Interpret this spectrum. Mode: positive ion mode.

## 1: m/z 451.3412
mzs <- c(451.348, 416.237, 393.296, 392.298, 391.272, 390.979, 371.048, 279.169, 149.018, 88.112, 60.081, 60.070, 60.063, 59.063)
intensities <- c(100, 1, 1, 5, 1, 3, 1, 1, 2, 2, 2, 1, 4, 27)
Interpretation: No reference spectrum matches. No confident formula. By mass alone: 88.112 C5H14N+, 60.081 C3H10N+. Retention time: 208 s.

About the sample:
This injection: run type: standard; method: QTOF positive mode; material: lipid standards
Study: Metabolomics Workbench ST000683 - GNPS - Untargeted Lipidomics for hepatic lipid profile wild type versus knockout
Repository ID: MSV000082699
